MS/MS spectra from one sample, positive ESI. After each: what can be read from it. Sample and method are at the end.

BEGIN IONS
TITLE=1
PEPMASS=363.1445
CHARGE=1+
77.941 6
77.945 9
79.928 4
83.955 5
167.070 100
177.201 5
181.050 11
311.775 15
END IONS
Best ion formula, uncertain: C19H23O7+. Confidence 0.55. Elutes at 101 s.
Annotated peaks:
m/z 167.070 C9H11O3+ (C10H12O4 lost)
m/z 181.050 C9H9O4+ (C10H14O3 lost)

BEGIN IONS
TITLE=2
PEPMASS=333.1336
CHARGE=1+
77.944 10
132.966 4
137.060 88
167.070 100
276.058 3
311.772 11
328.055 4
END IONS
Best ion formula, uncertain: C18H21O6+. Confidence 0.80. Elutes at 101 s.
Annotated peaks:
m/z 137.060 C8H9O2+ (C10H12O4 lost)
m/z 167.070 C9H11O3+ (C9H10O3 lost)

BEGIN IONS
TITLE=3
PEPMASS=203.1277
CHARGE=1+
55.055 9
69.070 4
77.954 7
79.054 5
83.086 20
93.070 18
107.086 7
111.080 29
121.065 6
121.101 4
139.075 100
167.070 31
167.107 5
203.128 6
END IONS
[M+H]+ of C10H18O4; a weak lead is Sebacic acid, O=C(O)CCCCCCCCC(=O)O or something close to it. Confidence 0.52. Elutes at 109 s.
Annotated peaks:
m/z 55.055 C4H7+ (C6H12O4 lost)
m/z 69.070 C5H9+ (C5H10O4 lost)
m/z 79.054 C6H7+ (C4H12O4 lost)
m/z 83.086 C6H11+ (C4H8O4 lost)
m/z 93.070 C7H9+ (C3H10O4 lost)
m/z 107.086 C8H11+ (C2H8O4 lost)
m/z 111.080 C7H11O+ (C3H8O3 lost)
m/z 121.065 C8H9O+ (C2H10O3 lost)
m/z 121.101 C9H13+ (CH6O4 lost)
m/z 139.075 C8H11O2+ (C2H8O2 lost)
m/z 167.107 C10H15O2+ (2 H2O lost)
m/z 203.128 C10H19O4+ (precursor)
Structure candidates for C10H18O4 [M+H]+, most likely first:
Sebacic acid, O=C(O)CCCCCCCCC(=O)O (0.43)
none of these (0.57)

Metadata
Species: Homo sapiens
Mass spectrometer: Q Exactive
Material: skin swab
Dataset: Pharm vs Control Skin study
